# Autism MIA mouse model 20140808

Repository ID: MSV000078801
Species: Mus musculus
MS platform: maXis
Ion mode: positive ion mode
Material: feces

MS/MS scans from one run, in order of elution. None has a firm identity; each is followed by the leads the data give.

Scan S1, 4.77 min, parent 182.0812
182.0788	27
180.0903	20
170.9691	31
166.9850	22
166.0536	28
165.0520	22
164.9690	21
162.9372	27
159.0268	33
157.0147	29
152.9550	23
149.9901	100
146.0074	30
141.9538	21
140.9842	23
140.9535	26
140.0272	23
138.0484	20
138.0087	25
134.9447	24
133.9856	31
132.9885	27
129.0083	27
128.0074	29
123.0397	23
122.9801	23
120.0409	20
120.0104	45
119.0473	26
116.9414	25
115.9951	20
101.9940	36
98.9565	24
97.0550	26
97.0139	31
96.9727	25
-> Ion formula probably C9H12NO3+. Much of the strong signal is not assigned to this ion.

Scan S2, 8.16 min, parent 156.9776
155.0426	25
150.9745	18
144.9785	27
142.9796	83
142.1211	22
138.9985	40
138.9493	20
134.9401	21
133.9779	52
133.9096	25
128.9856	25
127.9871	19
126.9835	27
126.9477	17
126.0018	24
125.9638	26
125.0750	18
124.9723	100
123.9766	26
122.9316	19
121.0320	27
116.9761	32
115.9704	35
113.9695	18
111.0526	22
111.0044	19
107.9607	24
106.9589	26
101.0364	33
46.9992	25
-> Reads as inorganic or metal-containing ion.

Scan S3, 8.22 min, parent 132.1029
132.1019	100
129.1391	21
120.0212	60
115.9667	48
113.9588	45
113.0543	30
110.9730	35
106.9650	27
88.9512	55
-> Ion formula probably C6H14NO2+. This scan alone may not settle the call. Much of the strong signal is not assigned to this ion.

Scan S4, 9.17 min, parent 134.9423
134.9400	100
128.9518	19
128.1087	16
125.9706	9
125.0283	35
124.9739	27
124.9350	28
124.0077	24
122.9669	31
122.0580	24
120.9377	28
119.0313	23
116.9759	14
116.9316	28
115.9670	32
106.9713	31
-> Reads as inorganic or metal-containing ion.

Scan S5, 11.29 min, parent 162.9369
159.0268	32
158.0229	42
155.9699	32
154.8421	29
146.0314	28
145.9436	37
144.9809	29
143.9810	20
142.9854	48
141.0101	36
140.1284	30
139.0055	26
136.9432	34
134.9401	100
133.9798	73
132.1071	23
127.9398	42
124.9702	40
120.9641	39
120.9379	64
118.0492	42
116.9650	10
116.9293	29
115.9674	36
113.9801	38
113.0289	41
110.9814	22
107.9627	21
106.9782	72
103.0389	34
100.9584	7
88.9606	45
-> Reads as inorganic or metal-containing ion.

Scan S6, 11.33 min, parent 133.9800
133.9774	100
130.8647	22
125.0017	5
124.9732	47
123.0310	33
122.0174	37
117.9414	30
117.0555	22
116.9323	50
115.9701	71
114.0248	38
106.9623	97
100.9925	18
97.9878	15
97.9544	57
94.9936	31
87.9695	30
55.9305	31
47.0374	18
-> Reads as inorganic or metal-containing ion.

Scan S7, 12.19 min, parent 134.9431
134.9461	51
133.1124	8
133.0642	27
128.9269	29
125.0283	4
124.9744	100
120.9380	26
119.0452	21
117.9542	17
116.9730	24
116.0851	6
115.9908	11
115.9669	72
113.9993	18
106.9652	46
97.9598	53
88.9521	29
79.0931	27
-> Reads as inorganic or metal-containing ion.

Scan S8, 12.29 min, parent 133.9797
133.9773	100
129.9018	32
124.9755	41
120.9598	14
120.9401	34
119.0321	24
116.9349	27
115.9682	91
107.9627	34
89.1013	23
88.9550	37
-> Reads as inorganic or metal-containing ion.

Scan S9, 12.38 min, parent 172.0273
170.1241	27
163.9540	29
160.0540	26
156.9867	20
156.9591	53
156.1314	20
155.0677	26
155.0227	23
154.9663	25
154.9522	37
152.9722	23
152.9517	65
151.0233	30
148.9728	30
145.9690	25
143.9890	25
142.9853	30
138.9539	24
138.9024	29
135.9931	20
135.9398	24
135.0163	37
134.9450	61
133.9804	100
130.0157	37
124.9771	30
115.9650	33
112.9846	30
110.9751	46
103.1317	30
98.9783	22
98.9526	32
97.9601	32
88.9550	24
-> Reads as inorganic or metal-containing ion.

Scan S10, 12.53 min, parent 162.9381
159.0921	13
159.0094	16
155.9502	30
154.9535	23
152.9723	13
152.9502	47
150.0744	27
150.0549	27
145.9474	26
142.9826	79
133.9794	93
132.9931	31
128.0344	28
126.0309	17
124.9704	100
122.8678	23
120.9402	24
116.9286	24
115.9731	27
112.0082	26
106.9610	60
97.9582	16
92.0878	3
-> Reads as inorganic or metal-containing ion.

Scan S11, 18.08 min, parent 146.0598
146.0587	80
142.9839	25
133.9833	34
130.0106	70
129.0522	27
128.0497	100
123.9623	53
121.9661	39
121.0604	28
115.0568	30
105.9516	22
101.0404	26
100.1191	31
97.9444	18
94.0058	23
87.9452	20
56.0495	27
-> Ion formula probably C9H8NO+. Much of the strong signal is not assigned to this ion.

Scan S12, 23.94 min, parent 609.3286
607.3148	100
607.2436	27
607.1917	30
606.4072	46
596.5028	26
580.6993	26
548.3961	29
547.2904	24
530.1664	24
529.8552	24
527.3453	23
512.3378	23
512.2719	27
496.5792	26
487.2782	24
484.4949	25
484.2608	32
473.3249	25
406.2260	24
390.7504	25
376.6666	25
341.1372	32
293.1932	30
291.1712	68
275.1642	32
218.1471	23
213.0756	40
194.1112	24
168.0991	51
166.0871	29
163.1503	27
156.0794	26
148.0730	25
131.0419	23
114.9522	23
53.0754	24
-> Ion formula probably C33H45N4O7+. This spectrum alone may not be enough to confirm it.

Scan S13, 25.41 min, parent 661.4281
432.2793	22
431.2772	59
430.2591	3
429.2625	13 "C24H38NaO5+"
318.3005	2
254.2468	2
254.1440	22
253.1407	100 "C12H22NaO4+"
252.1531	2
-> Ion formula probably C36H62NaO9+.

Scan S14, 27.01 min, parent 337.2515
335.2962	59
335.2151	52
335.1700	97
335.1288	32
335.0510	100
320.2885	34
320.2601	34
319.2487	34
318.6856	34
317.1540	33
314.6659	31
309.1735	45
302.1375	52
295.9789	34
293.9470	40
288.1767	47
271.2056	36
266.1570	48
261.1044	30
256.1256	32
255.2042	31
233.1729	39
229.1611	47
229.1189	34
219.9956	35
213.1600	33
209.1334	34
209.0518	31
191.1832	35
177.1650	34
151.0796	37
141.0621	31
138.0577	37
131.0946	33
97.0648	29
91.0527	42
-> Ion formula probably C24H33O+. This spectrum alone may not be enough to confirm it. Much of the strong signal is not assigned to this ion.

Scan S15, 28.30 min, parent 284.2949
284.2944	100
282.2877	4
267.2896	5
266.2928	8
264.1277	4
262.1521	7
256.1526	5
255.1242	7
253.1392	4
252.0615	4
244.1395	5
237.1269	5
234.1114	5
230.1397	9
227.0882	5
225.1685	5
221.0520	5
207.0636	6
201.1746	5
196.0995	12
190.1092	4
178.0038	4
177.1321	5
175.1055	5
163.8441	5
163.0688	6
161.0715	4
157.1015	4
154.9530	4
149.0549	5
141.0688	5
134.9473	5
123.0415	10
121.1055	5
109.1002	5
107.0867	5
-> Ion formula probably C18H38NO+.
